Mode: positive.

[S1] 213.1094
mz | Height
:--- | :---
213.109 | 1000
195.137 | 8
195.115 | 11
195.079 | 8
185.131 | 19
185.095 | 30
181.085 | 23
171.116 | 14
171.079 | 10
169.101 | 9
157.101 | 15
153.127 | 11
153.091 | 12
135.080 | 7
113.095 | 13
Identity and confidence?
Composition C9H18NaO4+; not identified further. Another ion of the same compound would help confirm this. Retention time: 6.1 min.

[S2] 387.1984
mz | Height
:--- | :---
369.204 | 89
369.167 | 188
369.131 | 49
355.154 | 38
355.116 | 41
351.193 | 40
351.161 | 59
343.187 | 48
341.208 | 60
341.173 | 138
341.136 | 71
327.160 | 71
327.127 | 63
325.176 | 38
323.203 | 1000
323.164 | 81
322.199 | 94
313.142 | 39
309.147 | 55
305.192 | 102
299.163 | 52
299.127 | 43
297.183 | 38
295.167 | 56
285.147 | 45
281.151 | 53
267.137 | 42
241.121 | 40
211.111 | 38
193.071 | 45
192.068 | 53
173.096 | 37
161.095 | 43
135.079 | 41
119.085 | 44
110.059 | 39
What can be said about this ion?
Best ion formula, uncertain: C17H32NaO8+. Another ion of the same compound would help confirm this. Retention time: 6.1 min.

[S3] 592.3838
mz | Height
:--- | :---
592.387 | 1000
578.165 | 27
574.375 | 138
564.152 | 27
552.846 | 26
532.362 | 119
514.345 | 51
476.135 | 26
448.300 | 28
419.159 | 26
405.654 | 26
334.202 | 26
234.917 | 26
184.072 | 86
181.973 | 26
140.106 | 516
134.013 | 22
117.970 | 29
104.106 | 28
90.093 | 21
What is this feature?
Mass differences fit C2H4O2 to 532.362. Fragments with one fitting formula: 140.106 C8H14NO+, 104.106 C5H14NO+. Retention time: 6.1 min.

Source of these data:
Source given for the study: environmental samples
Mass spectrometer: LTQ Orbitrap Elite
Preparation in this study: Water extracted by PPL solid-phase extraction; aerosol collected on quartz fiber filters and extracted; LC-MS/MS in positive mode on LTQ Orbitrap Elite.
Extract: PPL solid-phase extraction
Latitude and longitude as deposited: 32.63 N, 117.14 W
Setting: surf zone
Method: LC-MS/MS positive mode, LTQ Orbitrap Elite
Material: seawater or river water
Project: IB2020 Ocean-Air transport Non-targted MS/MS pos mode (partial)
